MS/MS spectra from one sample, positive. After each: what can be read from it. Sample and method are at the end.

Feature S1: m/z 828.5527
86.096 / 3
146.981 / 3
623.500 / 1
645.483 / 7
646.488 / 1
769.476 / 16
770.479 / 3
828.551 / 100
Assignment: Likely formula C46H80NO8P ([M+Na]+, ion C46H80NNaO8P+). Likely class: Glycerophospholipids.
Assigned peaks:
828.551: C46H80NNaO8P+ precursor
769.476: C43H71NaO8P+ (loss of C3H9N)
146.981: C2H5NaO4P+
86.096: C5H12N+

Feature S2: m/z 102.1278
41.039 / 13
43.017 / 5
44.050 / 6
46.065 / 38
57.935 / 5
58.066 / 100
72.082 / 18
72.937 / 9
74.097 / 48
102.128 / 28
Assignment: [M+H]+ of C6H15N, probably Triethylamine, CCN(CC)CC. Likely class: Organonitrogen compounds.
Candidates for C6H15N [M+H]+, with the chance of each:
Triethylamine, CCN(CC)CC, p=80%
not listed, p=20%
Assigned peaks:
102.128: C6H16N+ precursor
74.097: C4H12N+ (loss of C2H4)
72.082: C4H10N+ (loss of C2H6)
58.066: C3H8N+ (loss of C3H8)
46.065: C2H8N+ (loss of C4H8)
44.050: C2H6N+ (loss of C4H10)
41.039: C3H5+ (loss of C3H11N)

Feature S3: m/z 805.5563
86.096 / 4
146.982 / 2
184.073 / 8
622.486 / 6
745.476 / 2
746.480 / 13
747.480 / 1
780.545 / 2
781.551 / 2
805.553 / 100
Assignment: Losses from the precursor: C3H9N to 746.480. Fragments with one fitting formula: 86.096 C5H12N+.

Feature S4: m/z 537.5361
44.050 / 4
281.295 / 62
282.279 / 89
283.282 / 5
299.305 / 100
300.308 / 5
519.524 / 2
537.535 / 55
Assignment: Tentatively N-[2-(hexadecanoylamino)ethyl]hexadecanamide, CCCCCCCCCCCCCCCC(=O)NCCNC(=O)CCCCCCCCCCCCCCC or a related isomer (C34H68N2O2, [M+H]+). Likely class: Fatty Acyls.
Candidates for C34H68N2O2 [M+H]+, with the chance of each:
N-[2-(hexadecanoylamino)ethyl]hexadecanamide, CCCCCCCCCCCCCCCC(=O)NCCNC(=O)CCCCCCCCCCCCCCC, p=67%
not listed, p=33%
Assigned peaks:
537.535: C34H69N2O2+ precursor
299.305: C18H39N2O+
282.279: C18H36NO+
281.295: C18H37N2+
44.050: C2H6N+

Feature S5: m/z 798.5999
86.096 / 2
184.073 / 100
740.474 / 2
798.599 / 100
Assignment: Best ion formula, uncertain: C45H85NO8P+. Likely class: Glycerophospholipids.
Assigned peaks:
798.599: C45H85NO8P+ precursor
184.073: C5H15NO4P+

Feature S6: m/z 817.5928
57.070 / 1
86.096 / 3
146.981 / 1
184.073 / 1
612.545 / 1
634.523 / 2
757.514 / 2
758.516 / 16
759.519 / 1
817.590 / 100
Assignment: Losses from the precursor: C3H9N to 758.516. Fragments with one fitting formula: 86.096 C5H12N+.

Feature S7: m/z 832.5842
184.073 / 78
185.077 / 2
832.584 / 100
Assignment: Likely formula C48H82NO8P ([M+H]+, ion C48H83NO8P+). Likely class: Glycerophospholipids.
Assigned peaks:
832.584: C48H83NO8P+ precursor
184.073: C5H15NO4P+

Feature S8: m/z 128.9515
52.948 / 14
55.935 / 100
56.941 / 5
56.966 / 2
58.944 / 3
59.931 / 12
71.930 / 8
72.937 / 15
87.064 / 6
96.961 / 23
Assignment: Likely inorganic or metal-containing ion.

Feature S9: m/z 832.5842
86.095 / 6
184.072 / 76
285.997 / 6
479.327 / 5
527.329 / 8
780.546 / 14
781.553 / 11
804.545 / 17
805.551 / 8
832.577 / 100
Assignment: Likely formula C48H82NO8P ([M+H]+, ion C48H83NO8P+). Likely class: Glycerophospholipids.
Assigned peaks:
832.577: C48H83NO8P+ precursor
780.546: C48H77O6P+•
527.329: C32H48O4P+
479.327: C28H48O4P+
184.072: C5H15NO4P+

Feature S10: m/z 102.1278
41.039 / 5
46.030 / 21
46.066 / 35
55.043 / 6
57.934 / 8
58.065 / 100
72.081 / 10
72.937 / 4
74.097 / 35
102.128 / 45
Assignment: [M+H]+ of C6H15N, probably Triethylamine, CCN(CC)CC. Likely class: Organonitrogen compounds.
Candidates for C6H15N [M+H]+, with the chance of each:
Triethylamine, CCN(CC)CC, p=79%
not listed, p=21%
Assigned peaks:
102.128: C6H16N+ precursor
74.097: C4H12N+ (loss of C2H4)
72.081: C4H10N+ (loss of C2H6)
58.065: C3H8N+ (loss of C3H8)
46.066: C2H8N+ (loss of C4H8)
41.039: C3H5+ (loss of C3H11N)

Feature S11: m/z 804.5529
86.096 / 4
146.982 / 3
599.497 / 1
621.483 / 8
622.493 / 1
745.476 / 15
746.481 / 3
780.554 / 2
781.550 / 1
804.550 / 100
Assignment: Likely formula C44H80NO8P ([M+Na]+, ion C44H80NNaO8P+). Likely class: Glycerophospholipids.
Assigned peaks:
804.550: C44H80NNaO8P+ precursor
745.476: C41H71NaO8P+ (loss of C3H9N)
146.982: C2H5NaO4P+
86.096: C5H12N+

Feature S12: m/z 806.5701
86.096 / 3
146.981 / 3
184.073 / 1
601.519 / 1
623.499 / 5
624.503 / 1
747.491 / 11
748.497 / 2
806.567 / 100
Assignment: Likely the lipid PC 36:3 (C44H82NO8P, [M+Na]+).
Assigned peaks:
806.567: C44H82NNaO8P+ precursor
747.491: C41H73NaO8P+ (loss of C3H9N)
146.981: C2H5NaO4P+
86.096: C5H12N+

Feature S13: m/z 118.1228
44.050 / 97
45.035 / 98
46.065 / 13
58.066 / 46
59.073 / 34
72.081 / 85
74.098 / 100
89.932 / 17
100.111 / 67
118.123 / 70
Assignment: [M+H]+ of C6H15NO, probably N,N-Diethylethanolamine, CCN(CC)CCO. Likely class: Organonitrogen compounds.
Candidates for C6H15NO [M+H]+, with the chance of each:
N,N-Diethylethanolamine, CCN(CC)CCO, p=77%
not listed, p=23%
Assigned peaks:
118.123: C6H16NO+ precursor
100.111: C6H14N+ (loss of H2O)
72.081: C4H10N+ (loss of C2H6O)
58.066: C3H8N+ (loss of C3H8O)
46.065: C2H8N+ (loss of C4H8O)
44.050: C2H6N+ (loss of C4H10O)

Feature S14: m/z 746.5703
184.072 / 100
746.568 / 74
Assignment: [M+H]+ of PC 33:1, C41H80NO8P.
Assigned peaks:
746.568: C41H81NO8P+ precursor
184.072: C5H15NO4P+

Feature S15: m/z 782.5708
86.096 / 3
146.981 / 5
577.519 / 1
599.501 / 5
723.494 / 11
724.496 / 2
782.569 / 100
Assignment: Likely the lipid PC 34:1 (C42H82NO8P, [M+Na]+).
Assigned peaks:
782.569: C42H82NNaO8P+ precursor
723.494: C39H73NaO8P+ (loss of C3H9N)
577.519: C37H69O4+
146.981: C2H5NaO4P+
86.096: C5H12N+

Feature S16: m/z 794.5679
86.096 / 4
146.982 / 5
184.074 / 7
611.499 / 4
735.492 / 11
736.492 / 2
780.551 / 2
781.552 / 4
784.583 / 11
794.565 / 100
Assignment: Best ion formula, uncertain: C45H81NO8P+. This spectrum alone may not be enough to confirm it.
Assigned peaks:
794.565: C45H81NO8P+ precursor
780.551: C44H79NO8P+ (loss of CH2)
735.492: C42H72O8P+ (loss of C3H9N)
184.074: C5H15NO4P+
86.096: C5H12N+

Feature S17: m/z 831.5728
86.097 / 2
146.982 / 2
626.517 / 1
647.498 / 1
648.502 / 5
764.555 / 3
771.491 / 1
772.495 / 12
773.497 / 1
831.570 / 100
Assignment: Losses from the precursor: C3H9N to 772.495. Fragments with one fitting formula: 86.097 C5H12N+.

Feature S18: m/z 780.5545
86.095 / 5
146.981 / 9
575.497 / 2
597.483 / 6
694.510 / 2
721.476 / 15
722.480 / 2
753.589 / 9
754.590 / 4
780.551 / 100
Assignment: A weak lead: PC 36:5, C44H79NO8P, [M]+.
Assigned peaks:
780.551: C44H79NO8P+ precursor
721.476: C41H70O8P+ (loss of C3H9N)
86.095: C5H12N+

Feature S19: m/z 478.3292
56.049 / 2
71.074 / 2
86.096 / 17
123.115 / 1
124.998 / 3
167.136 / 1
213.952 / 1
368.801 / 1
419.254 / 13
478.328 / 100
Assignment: Likely the lipid LPC 16:0 (C24H50NO7P, [M+H-H2O]+).
Assigned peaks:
478.328: C24H49NO6P+ precursor
419.254: C21H40O6P+ (loss of C3H9N)
86.096: C5H12N+
56.049: C3H6N+

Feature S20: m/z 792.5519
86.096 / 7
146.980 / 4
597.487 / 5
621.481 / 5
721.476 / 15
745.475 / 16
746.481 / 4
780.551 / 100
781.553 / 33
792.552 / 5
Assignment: Best ion formula, uncertain: C45H79NO8P+.
Assigned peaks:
792.552: C45H79NO8P+ precursor
721.476: C41H70O8P+ (loss of C4H9N)
621.481: C34H70O7P+
86.096: C5H12N+

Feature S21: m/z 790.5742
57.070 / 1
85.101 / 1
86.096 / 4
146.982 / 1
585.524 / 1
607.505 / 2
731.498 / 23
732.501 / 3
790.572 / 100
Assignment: Likely formula C44H82NO7P ([M+Na]+, ion C44H82NNaO7P+). Likely class: Glycerophospholipids.
Assigned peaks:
790.572: C44H82NNaO7P+ precursor
731.498: C41H73NaO7P+ (loss of C3H9N)
146.982: C2H5NaO4P+
86.096: C5H12N+
57.070: C4H9+

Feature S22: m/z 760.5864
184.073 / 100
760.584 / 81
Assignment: Likely formula C42H82NO8P ([M+H]+, ion C42H83NO8P+). Likely class: Glycerophospholipids.
Assigned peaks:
760.584: C42H83NO8P+ precursor
184.073: C5H15NO4P+

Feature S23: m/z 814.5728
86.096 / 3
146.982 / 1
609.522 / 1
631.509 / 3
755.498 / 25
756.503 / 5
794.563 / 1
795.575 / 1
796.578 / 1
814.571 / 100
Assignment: Likely the lipid PC O-38:6 (C46H82NO7P, [M+Na]+).
Assigned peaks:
814.571: C46H82NNaO7P+ precursor
755.498: C43H73NaO7P+ (loss of C3H9N)
146.982: C2H5NaO4P+
86.096: C5H12N+

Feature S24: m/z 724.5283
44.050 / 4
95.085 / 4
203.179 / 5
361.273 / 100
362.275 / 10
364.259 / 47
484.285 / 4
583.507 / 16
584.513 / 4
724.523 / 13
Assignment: A weak lead: PE O-36:5, C41H74NO7P, [M+H]+.
Assigned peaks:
724.523: C41H75NO7P+ precursor
583.507: C39H67O3+
364.259: C18H39NO4P+
361.273: C23H37O3+
203.179: C15H23+
95.085: C7H11+
44.050: C2H6N+

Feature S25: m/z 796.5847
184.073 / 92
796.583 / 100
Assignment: Likely formula C45H82NO8P ([M+H]+, ion C45H83NO8P+). Likely class: Glycerophospholipids.
Assigned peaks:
796.583: C45H83NO8P+ precursor
184.073: C5H15NO4P+

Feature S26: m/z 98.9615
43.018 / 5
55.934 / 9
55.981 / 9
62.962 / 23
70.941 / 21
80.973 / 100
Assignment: Likely inorganic or metal-containing ion.

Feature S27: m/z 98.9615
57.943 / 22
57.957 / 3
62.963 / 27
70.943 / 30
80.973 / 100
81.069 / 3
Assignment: Likely inorganic or metal-containing ion.

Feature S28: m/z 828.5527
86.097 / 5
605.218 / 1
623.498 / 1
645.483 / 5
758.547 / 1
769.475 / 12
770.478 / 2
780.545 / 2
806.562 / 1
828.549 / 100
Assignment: Likely formula C46H80NO8P ([M+Na]+, ion C46H80NNaO8P+). Likely class: Glycerophospholipids.
Assigned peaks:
828.549: C46H80NNaO8P+ precursor
769.475: C43H71NaO8P+ (loss of C3H9N)
86.097: C5H12N+

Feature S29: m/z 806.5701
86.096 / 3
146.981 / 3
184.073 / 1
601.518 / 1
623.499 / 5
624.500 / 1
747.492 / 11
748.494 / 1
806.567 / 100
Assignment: Likely the lipid PC 36:3 (C44H82NO8P, [M+Na]+).
Assigned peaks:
806.567: C44H82NNaO8P+ precursor
747.492: C41H73NaO8P+ (loss of C3H9N)
146.981: C2H5NaO4P+
86.096: C5H12N+

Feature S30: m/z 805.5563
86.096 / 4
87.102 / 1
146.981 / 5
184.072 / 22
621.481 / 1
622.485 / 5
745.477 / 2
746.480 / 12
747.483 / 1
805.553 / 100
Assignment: Losses from the precursor: C3H9N to 746.480. Fragments with one fitting formula: 86.096 C5H12N+.

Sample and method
Organism: Homo sapiens
Mass spectrometer: 6545 Q-TOF LC/MS
Study: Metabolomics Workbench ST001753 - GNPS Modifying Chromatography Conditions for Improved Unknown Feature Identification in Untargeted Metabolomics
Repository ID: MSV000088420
